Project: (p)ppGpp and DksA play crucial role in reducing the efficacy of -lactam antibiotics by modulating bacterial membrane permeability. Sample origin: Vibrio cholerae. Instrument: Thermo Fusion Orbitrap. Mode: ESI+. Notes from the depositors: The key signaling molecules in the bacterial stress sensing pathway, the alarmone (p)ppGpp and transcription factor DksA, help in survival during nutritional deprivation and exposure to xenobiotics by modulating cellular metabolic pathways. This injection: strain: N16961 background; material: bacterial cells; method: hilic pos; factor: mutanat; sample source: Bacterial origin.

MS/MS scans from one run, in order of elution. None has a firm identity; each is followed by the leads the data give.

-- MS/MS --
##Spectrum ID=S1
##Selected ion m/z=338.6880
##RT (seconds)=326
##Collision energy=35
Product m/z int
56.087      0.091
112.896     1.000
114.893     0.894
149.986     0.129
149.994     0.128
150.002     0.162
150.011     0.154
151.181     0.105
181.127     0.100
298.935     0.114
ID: Likely inorganic or metal-containing ion. This scan alone may not settle the call.

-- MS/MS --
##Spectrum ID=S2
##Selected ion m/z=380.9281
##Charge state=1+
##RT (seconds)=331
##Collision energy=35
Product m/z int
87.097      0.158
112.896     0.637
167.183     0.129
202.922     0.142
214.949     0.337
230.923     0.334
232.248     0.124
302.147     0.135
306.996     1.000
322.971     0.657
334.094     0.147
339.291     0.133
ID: Likely inorganic or metal-containing ion.

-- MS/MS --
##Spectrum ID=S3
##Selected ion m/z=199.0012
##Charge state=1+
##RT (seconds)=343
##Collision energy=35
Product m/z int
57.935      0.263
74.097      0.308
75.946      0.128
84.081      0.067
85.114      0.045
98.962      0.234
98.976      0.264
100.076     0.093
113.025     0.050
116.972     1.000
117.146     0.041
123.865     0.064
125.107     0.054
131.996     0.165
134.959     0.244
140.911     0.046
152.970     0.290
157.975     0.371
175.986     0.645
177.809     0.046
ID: Likely inorganic or metal-containing ion.

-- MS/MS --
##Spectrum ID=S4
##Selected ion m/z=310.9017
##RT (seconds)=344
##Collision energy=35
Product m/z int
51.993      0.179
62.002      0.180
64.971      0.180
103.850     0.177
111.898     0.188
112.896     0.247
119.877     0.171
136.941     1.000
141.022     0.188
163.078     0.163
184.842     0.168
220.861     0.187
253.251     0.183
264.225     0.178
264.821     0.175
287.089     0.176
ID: Likely inorganic or metal-containing ion.

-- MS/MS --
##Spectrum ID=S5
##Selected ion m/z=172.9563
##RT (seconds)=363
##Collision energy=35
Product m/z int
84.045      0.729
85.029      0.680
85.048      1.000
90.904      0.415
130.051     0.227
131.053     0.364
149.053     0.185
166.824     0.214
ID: No annotation.

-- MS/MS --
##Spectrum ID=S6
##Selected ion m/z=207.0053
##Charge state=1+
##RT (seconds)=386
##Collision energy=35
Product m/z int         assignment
53.039      0.861       C4H5+
66.085      0.173
77.099      0.197
81.034      1.000       C5H5O+
98.899      0.198
98.984      0.231       H4O4P+
109.029     0.535       C6H5O2+
144.064     0.194
164.934     0.205
178.810     0.231
ID: Tentative composition C6H8O6P+.
Ranked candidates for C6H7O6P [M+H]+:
- 4-(phosphooxymethyl)-2-furancarboxaldehyde, O=Cc1cc(COP(=O)(O)O)co1: 22%
- none of these: 78%

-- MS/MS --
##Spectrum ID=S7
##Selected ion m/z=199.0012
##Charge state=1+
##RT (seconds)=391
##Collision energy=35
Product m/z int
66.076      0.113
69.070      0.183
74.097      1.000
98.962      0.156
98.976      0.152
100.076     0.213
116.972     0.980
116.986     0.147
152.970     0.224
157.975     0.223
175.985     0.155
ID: Likely nickel adduct ion: NiC6H9N2O2+. The spectrum may be mixed.

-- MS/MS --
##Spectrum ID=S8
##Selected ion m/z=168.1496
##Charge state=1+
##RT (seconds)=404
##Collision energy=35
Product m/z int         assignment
56.050      0.191       C3H6N+
84.081      0.750       C5H10N+
95.060      0.101       C5H7N2+
149.968     0.150
149.976     0.156
149.993     0.179
150.001     0.122
158.196     0.105
168.150     1.000       C9H18N3+ precursor
ID: Ion C9H18N3+, likely [M+H]+ of C9H17N3; structure open. This scan alone may not settle the call.

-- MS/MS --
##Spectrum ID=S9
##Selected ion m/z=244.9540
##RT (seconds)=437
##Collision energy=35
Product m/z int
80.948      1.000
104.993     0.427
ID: Likely inorganic or metal-containing ion.

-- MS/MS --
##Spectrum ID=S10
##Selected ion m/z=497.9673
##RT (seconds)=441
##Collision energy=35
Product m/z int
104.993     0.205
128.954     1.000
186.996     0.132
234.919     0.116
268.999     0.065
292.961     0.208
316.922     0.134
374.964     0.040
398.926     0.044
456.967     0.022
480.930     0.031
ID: Likely inorganic or metal-containing ion.

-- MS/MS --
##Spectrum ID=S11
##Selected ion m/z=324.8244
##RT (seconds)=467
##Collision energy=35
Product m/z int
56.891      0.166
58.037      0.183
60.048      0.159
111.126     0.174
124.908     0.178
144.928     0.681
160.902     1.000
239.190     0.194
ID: Likely inorganic or metal-containing ion.

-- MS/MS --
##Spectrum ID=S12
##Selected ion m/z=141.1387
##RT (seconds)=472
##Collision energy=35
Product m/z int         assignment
79.991      0.108
81.078      0.104
84.081      0.216       C5H10N+
141.139     1.000       C8H17N2+ precursor
ID: Ion C8H17N2+, likely [M+H]+ of C8H16N2; structure open.

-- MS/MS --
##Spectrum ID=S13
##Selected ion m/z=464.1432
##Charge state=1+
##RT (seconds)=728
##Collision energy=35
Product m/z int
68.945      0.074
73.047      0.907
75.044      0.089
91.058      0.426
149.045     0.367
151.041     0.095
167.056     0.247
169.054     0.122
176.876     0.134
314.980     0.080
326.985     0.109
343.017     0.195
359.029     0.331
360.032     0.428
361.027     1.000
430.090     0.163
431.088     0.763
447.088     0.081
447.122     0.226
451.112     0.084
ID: No confident match or formula.

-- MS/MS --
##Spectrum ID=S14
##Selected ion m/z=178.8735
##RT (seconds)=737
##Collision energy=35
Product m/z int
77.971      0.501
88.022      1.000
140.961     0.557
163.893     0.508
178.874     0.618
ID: Likely inorganic or metal-containing ion.
